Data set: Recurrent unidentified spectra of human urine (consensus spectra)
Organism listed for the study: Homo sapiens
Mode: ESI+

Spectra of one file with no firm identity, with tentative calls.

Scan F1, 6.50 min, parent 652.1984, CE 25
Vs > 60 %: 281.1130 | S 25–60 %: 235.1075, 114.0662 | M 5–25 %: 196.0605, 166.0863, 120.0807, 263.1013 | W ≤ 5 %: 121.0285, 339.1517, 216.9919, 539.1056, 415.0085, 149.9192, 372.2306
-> Low-mass fragments fit 120.0807 C8H10N+, 114.0662 C4H8N3O+.

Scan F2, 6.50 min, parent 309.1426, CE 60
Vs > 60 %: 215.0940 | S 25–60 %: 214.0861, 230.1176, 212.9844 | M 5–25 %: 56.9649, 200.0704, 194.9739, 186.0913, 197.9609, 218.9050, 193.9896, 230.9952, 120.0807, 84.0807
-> The ion is C13H22N2NaO5+. A better scan would help confirm this.
Peak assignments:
84.0807 = C5H10N+
120.0807 = C8H10N+
186.0913 = C12H12NO+
200.0704 = C12H10NO2+
214.0861 = C13H12NO2+ (loss of H10NNaO3)
215.0940 = C13H13NO2+•

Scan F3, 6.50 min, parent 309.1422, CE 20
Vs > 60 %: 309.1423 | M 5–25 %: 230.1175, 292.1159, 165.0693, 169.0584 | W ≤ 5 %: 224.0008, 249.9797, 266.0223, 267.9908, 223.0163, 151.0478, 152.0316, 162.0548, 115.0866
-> The ion is C13H22N2NaO5+.

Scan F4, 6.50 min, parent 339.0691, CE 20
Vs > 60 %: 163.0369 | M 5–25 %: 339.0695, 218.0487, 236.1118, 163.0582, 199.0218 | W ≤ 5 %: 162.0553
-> Likely formula C13H16O9 ([M+Na]+, ion C13H16NaO9+).
Peak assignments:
163.0369 = C7H8NaO3+
199.0218 = C6H8NaO6+
339.0695 = C13H16NaO9+ precursor
Candidates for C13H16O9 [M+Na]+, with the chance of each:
COc1cccc(OC2OC(C(=O)O)C(O)C(O)C2O)c1O: 0.11
none of these: 0.89

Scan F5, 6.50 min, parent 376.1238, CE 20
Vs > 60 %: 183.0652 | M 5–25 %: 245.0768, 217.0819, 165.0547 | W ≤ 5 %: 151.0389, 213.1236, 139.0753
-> Likely formula C15H18O10 ([M+NH4]+, ion C15H22NO10+). Likely class: Organooxygen compounds.
Peak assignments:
165.0547 = C9H9O3+
183.0652 = C9H11O4+

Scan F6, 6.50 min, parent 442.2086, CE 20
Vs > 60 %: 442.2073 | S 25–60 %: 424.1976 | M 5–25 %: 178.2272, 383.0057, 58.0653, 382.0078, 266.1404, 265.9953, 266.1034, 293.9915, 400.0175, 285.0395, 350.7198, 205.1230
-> Best ion formula, uncertain: C21H32NO9+. A better scan would help confirm this.

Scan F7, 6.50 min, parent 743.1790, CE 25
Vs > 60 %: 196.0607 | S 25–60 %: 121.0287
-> Likely formula C15H17NO10 ([2M+H]+, ion C30H35N2O20+). Another ion of the same compound would help confirm this.
Peak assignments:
121.0287 = C7H5O2+
196.0607 = C9H10NO4+

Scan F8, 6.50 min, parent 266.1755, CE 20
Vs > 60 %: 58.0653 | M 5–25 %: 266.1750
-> Likely formula C15H23NO3 ([M+H]+, ion C15H24NO3+).
Peak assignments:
58.0653 = C3H8N+
266.1750 = C15H24NO3+ precursor

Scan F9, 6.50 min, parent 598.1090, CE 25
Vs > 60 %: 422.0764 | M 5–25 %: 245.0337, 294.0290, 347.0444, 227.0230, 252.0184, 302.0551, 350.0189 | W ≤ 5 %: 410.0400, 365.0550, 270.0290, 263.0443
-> Mass differences fit C6H8O6 to 422.0764. Ranked ion formulas (unconfirmed): C21H30NO15P2+ (score 0.36, explains 100%); C26H26NNaO12P+ (score 0.17, explains 100%).

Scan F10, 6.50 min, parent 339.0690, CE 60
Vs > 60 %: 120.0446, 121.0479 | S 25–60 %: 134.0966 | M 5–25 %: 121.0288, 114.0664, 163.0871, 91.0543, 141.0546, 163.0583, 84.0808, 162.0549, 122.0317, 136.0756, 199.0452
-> Best ion formula, uncertain: C13H16NaO9+. A better scan would help confirm this. Much of the strong signal is not assigned to this ion.

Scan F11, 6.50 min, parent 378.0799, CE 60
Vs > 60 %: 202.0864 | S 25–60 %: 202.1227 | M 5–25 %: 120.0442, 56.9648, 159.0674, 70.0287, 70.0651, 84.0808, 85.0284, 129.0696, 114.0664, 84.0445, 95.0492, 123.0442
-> Low-mass fragments fit 123.0442 C7H7O2+, 120.0442 C7H6NO+, 114.0664 C4H8N3O+, 95.0492 C6H7O+, 85.0284 C4H5O2+, 84.0808 C5H10N+, 84.0445 C4H6NO+, 70.0651 C4H8N+, 70.0287 C3H4NO+. Ranked ion formulas (unconfirmed): C15H17NNaO9+ (score 0.33, explains 67%); C21H16NO4S+ (score 0.24, explains 67%).

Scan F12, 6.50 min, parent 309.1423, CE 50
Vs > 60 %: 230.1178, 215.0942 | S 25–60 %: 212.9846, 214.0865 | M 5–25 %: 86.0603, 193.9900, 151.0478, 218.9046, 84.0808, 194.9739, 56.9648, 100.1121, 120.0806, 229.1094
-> The ion is C13H22N2NaO5+. A better scan would help confirm this. Much of the strong signal is not assigned to this ion.

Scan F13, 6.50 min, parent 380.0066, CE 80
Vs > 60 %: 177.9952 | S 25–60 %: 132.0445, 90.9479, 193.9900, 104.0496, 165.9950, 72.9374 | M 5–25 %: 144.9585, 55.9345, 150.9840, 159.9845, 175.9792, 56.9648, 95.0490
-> Best ion formula, uncertain: C15H13Cl2NNaO5+. A better scan would help confirm this.
Peak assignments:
95.0490 = C6H7O+
104.0496 = C7H6N+
132.0445 = C8H6NO+
159.9845 = C7H6Cl2+•
175.9792 = C7H6Cl2O+•
Candidates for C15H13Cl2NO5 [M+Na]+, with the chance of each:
CC(=O)C1=C(O)C(=O)N(CCC(=O)O)C1c1ccc(Cl)cc1Cl: 0.24
none of these: 0.76

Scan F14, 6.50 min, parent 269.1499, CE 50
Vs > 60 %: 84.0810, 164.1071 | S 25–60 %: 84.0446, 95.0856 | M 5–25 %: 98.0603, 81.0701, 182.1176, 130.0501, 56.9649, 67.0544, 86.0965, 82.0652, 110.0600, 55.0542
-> Best ion formula, uncertain: C13H21N2O4+. Likely class: Carboxylic acids and derivatives.
Peak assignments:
55.0542 = C4H7+
67.0544 = C5H7+
81.0701 = C6H9+
82.0652 = C5H8N+
84.0446 = C4H6NO+
84.0810 = C5H10N+
86.0965 = C5H12N+
95.0856 = C7H11+
98.0603 = C5H8NO+
110.0600 = C6H8NO+
130.0501 = C5H8NO3+
164.1071 = C10H14NO+
182.1176 = C10H16NO2+ (loss of C3H5NO2)

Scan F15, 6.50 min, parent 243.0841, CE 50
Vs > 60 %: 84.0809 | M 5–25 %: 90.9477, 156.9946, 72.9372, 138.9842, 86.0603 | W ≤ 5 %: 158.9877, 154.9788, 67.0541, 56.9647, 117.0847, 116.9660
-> Low-mass fragments fit 86.0603 C4H8NO+, 84.0809 C5H10N+.

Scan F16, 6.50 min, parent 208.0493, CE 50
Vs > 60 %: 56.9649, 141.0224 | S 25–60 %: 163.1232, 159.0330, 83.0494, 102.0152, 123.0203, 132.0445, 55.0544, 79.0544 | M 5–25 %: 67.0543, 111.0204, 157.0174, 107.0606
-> Low-mass fragments fit 55.0544 C4H7+.

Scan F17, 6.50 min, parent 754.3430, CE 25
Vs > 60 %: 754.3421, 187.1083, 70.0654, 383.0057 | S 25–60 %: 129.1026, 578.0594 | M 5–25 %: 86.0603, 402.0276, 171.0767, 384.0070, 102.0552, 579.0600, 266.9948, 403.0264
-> Low-mass fragments fit 171.0767 C7H11N2O3+, 129.1026 C6H13N2O+, 102.0552 C4H8NO2+, 86.0603 C4H8NO+, 70.0654 C4H8N+.

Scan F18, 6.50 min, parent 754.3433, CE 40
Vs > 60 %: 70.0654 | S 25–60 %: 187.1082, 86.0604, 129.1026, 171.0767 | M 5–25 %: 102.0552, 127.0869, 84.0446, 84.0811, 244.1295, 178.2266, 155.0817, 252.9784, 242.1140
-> Low-mass fragments fit 171.0767 C7H11N2O3+, 155.0817 C7H11N2O2+, 129.1026 C6H13N2O+, 127.0869 C6H11N2O+, 102.0552 C4H8NO2+, 86.0604 C4H8NO+, 84.0811 C5H10N+, 84.0446 C4H6NO+, 70.0654 C4H8N+.

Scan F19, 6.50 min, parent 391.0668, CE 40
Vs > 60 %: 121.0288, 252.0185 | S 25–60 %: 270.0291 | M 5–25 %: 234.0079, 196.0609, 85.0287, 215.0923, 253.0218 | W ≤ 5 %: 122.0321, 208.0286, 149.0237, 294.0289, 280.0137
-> Low-mass fragments fit 85.0287 C4H5O2+. Ranked ion formulas (unconfirmed): C16H15ClF3N2O4+ (score 0.43, explains 100%).

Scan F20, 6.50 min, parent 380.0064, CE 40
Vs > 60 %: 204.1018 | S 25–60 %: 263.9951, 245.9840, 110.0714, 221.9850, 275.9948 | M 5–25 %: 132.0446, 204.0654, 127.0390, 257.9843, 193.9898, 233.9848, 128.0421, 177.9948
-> Reads as calcium adduct ion (CaC11H15NO9Cl+).

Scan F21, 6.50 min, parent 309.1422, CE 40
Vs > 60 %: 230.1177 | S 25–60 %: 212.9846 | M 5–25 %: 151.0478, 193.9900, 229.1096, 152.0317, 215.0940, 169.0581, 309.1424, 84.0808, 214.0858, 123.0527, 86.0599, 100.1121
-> The ion is C13H22N2NaO5+. A better scan would help confirm this. Much of the strong signal is not assigned to this ion.

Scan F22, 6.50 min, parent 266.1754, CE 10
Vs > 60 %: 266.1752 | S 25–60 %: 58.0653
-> Likely formula C15H23NO3 ([M+H]+, ion C15H24NO3+).
Peak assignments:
58.0653 = C3H8N+
266.1752 = C15H24NO3+ precursor

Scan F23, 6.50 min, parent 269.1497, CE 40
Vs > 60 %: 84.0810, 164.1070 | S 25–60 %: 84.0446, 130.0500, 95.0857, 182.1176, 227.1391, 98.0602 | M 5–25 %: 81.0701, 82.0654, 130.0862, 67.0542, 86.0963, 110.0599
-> Best ion formula, uncertain: C13H21N2O4+. Likely class: Carboxylic acids and derivatives.
Peak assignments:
67.0542 = C5H7+
81.0701 = C6H9+
82.0654 = C5H8N+
84.0446 = C4H6NO+
84.0810 = C5H10N+
86.0963 = C5H12N+
95.0857 = C7H11+
98.0602 = C5H8NO+
110.0599 = C6H8NO+
130.0500 = C5H8NO3+
130.0862 = C6H12NO2+
164.1070 = C10H14NO+
182.1176 = C10H16NO2+ (loss of C3H5NO2)
227.1391 = C11H19N2O3+ (loss of C2H2O)

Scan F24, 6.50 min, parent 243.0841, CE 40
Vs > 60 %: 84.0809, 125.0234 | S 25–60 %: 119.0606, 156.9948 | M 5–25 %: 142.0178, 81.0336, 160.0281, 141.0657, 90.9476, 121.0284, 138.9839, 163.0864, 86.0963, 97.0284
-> Low-mass fragments fit 163.0864 C9H11N2O+, 141.0657 C6H9N2O2+, 119.0606 C7H7N2+, 84.0809 C5H10N+, 81.0336 C5H5O+. Ranked ion formulas (unconfirmed): C7H11N6O4+ (score 0.09, explains 48%).

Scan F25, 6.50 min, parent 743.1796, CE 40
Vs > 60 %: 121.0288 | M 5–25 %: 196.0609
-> Best ion formula, uncertain: C30H35N2O20+. Another ion of the same compound would help confirm this.
Peak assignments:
121.0288 = C7H5O2+
196.0609 = C9H10NO4+

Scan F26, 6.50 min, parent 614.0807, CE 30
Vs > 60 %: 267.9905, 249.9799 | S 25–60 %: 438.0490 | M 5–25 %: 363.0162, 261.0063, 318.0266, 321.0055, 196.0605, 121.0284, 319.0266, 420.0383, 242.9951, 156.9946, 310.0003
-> Reads as inorganic or metal-containing ion. A better scan would help confirm this.

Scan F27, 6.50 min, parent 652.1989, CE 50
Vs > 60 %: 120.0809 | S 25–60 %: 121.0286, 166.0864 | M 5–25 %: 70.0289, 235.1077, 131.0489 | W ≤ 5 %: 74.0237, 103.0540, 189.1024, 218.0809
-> Ranked ion formulas (unconfirmed): C28H34N3O15+ (score 0.54, explains 78%). If right, neutral C28H33N3O15, [M+H]+. If C28H34N3O15+: assigned ions: 235.1077 C12H15N2O3+, 166.0864 C9H12NO2+, 131.0489 C9H7O+, 121.0286 C7H5O2+, 120.0809 C8H10N+, 74.0237 C2H4NO2+, 70.0289 C3H4NO+.

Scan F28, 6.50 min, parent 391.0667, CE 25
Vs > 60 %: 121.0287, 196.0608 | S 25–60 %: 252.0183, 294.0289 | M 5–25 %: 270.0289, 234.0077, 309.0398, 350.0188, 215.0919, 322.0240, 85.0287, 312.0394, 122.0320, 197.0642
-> Low-mass fragments fit 85.0287 C4H5O2+.

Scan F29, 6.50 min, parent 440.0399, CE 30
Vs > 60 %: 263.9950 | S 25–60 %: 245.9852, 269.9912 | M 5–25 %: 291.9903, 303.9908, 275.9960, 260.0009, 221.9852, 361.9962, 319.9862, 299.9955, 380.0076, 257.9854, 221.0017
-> Reads as iron adduct ion (FeC17H20O10+).
